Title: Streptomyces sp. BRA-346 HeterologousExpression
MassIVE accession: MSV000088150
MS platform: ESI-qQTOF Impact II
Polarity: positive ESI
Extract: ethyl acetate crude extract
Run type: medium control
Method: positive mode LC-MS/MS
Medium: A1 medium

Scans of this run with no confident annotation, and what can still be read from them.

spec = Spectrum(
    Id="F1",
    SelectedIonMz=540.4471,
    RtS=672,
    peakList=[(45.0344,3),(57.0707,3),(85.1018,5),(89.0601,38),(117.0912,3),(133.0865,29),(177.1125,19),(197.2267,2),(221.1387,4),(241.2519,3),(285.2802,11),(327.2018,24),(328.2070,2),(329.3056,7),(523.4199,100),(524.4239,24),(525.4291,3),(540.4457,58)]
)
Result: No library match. Formula: undetermined. Small ions: 133.0865 C6H13O3+, 89.0601 C4H9O2+, 85.1018 C6H13+. Possible markers: 133.0865 (polyethylene glycol unit), 89.0601 (polyethylene glycol unit).

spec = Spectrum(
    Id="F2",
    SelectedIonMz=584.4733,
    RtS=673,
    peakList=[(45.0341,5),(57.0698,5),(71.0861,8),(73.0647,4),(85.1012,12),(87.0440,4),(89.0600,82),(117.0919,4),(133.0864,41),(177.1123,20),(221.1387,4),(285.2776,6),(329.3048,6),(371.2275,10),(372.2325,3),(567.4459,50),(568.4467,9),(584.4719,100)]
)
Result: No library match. Formula: undetermined. Small ions: 133.0864 C6H13O3+, 89.0600 C4H9O2+, 85.1012 C6H13+, 71.0861 C5H11+, 57.0698 C4H9+, 45.0341 C2H5O+. Possible markers: 133.0864 (polyethylene glycol unit), 89.0600 (polyethylene glycol unit).

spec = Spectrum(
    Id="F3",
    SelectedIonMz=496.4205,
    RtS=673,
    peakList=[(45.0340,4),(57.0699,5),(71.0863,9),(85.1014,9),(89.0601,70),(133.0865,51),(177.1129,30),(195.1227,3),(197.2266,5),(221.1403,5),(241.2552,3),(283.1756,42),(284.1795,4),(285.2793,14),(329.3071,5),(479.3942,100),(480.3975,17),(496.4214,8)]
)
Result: [M+NH4]+ of C26H54O7; a weak lead is 3,6,9,12,15,18-Hexaoxadotriacontan-1-ol, CCCCCCCCCCCCCCOCCOCCOCCOCCOCCOCCO or something close to it. Likely class: Organooxygen compounds.
Annotated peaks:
  45.0340 C2H5O+
  57.0699 C4H9+
  71.0863 C5H11+
  85.1014 C6H13+
  197.2266 C14H29+
  283.1756 C12H27O7+
  479.3942 C26H55O7+ (NH3 lost)
  496.4214 C26H58NO7+ (precursor)
Ranked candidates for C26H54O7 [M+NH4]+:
  3,6,9,12,15,18-Hexaoxadotriacontan-1-ol, CCCCCCCCCCCCCCOCCOCCOCCOCCOCCOCCO: 66%
  not listed: 34%

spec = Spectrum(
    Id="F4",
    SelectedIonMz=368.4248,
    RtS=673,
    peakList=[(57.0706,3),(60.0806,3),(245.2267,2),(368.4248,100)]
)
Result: Best ion formula, uncertain: C25H54N+. Likely class: Organonitrogen compounds.
Annotated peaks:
  57.0706 C4H9+
  60.0806 C3H10N+
  368.4248 C25H54N+ (precursor)
Ranked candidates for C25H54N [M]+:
  docosyl(trimethyl)azanium, CCCCCCCCCCCCCCCCCCCCCC[N+](C)(C)C: 24%
  methyltrioctylammonium, CCCCCCCC[N+](C)(CCCCCCCC)CCCCCCCC: 7%
  not listed: 69%

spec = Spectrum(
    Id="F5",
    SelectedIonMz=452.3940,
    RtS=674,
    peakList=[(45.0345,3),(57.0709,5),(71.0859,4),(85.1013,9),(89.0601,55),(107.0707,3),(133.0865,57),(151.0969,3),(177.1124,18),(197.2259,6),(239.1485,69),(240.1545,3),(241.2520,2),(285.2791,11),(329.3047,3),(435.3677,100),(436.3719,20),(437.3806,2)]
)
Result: Ion formula C24H54NO6+; adduct and structure open.

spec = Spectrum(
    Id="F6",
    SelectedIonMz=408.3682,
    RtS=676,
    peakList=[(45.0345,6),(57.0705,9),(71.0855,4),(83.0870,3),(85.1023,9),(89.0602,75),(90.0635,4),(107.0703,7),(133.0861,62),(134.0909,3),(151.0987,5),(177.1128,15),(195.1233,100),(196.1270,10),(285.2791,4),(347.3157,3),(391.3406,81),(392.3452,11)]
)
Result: [M+NH4]+ of C22H46O5; a weak lead is 2-[2-[2-(2-tetradecoxyethoxy)ethoxy]ethoxy]ethanol, CCCCCCCCCCCCCCOCCOCCOCCOCCO or something close to it. Likely class: Organooxygen compounds.
Annotated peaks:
  45.0345 C2H5O+
  57.0705 C4H9+
  71.0855 C5H11+
  85.1023 C6H13+
  107.0703 C4H11O3+
  195.1233 C8H19O5+
Ranked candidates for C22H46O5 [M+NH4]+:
  2-[2-[2-(2-tetradecoxyethoxy)ethoxy]ethoxy]ethanol, CCCCCCCCCCCCCCOCCOCCOCCOCCO: 68%
  not listed: 32%

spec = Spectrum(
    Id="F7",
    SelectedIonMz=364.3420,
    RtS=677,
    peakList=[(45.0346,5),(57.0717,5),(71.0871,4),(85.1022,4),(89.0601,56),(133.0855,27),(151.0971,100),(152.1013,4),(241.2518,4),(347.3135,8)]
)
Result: [M+NH4]+ of C20H42O4; a weak lead is 2-[2-(2-tetradecoxyethoxy)ethoxy]ethanol, CCCCCCCCCCCCCCOCCOCCOCCO or something close to it. Likely class: Organooxygen compounds.
Annotated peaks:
  45.0346 C2H5O+
  85.1022 C6H13+
  151.0971 C6H15O4+
Ranked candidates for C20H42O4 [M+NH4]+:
  2-[2-(2-tetradecoxyethoxy)ethoxy]ethanol, CCCCCCCCCCCCCCOCCOCCOCCO: 60%
  not listed: 40%

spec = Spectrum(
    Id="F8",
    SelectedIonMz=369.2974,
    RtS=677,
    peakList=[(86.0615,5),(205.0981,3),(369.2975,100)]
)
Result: Ion formula C20H42NaO4+; adduct and structure open. This ion alone may not settle the call.

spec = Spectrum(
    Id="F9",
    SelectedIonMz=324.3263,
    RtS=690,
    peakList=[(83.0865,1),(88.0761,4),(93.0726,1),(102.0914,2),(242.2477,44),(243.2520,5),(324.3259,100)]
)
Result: Ion formula C21H42NO+; adduct and structure open.

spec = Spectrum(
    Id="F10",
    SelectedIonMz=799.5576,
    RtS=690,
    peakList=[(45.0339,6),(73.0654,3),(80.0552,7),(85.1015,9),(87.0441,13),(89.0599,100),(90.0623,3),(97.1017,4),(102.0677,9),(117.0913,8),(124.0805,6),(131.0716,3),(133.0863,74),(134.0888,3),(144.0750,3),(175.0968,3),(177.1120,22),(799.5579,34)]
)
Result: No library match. Formula: undetermined. Small ions: 133.0863 C6H13O3+, 117.0913 C6H13O2+, 89.0599 C4H9O2+, 87.0441 C4H7O2+, 85.1015 C6H13+, 45.0339 C2H5O+. Possible markers: 133.0863 (polyethylene glycol unit), 89.0599 (polyethylene glycol unit).

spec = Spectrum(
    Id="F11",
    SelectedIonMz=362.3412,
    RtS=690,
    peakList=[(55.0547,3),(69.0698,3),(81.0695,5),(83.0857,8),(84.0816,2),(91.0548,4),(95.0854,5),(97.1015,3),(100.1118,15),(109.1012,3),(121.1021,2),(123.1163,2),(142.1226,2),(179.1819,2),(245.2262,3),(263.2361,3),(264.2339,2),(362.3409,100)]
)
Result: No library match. Ranked ion formulas (unconfirmed): C24H44NO+ 0.57. If right, neutral C24H43NO, [M+H]+. If C24H44NO+: fragments: 264.2339 C17H30NO+, 142.1226 C8H16NO+, 121.1021 C9H13+, 109.1012 C8H13+, 100.1118 C6H14N+, 97.1015 C7H13+, 95.0854 C7H11+, 91.0548 C7H7+, 84.0816 C5H10N+, 83.0857 C6H11+, 81.0695 C6H9+, 69.0698 C5H9+, 55.0547 C4H7+.

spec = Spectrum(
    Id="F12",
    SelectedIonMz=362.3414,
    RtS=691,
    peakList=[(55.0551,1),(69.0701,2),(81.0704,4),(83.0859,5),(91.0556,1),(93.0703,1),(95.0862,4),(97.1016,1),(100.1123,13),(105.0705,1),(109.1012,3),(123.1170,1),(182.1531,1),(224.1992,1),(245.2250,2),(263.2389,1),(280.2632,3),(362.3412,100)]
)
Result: Likely formula C24H43NO ([M+H]+, ion C24H44NO+).
Annotated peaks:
  55.0551 C4H7+
  69.0701 C5H9+
  81.0704 C6H9+
  83.0859 C6H11+
  91.0556 C7H7+
  93.0703 C7H9+
  95.0862 C7H11+
  97.1016 C7H13+
  100.1123 C6H14N+
  105.0705 C8H9+
  109.1012 C8H13+
  123.1170 C9H15+
  263.2389 C18H31O+ (C6H13N lost)
  362.3412 C24H44NO+ (precursor)

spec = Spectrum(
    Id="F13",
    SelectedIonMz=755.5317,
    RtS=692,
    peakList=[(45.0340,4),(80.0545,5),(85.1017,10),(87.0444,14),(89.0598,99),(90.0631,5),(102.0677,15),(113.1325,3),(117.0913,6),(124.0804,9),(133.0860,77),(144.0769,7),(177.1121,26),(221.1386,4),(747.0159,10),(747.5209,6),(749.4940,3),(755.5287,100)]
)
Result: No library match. Formula: undetermined. Small ions: 144.0769 C5H10N3O2+, 117.0913 C6H13O2+, 89.0598 C4H9O2+, 87.0444 C4H7O2+, 85.1017 C6H13+. Possible markers: 89.0598 (polyethylene glycol unit).

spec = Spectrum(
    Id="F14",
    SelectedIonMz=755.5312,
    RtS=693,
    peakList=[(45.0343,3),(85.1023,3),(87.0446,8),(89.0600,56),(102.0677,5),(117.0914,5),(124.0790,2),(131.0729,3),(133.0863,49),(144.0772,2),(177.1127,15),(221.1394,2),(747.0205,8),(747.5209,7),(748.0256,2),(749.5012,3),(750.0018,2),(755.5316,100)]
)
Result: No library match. Ranked ion formulas (unconfirmed): C42H75O11+ 0.48. Small ions: 133.0863 C6H13O3+, 117.0914 C6H13O2+, 89.0600 C4H9O2+, 87.0446 C4H7O2+. Possible markers: 133.0863 (polyethylene glycol unit), 89.0600 (polyethylene glycol unit).

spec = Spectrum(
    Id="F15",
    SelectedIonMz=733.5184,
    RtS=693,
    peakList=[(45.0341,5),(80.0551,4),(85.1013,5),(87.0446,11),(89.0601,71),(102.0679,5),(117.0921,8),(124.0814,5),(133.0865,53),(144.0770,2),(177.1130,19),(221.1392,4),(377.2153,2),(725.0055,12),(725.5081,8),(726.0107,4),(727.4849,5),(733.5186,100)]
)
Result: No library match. Formula: undetermined. Small ions: 133.0865 C6H13O3+, 117.0921 C6H13O2+, 89.0601 C4H9O2+, 87.0446 C4H7O2+, 85.1013 C6H13+, 45.0341 C2H5O+. Possible markers: 133.0865 (polyethylene glycol unit), 89.0601 (polyethylene glycol unit).
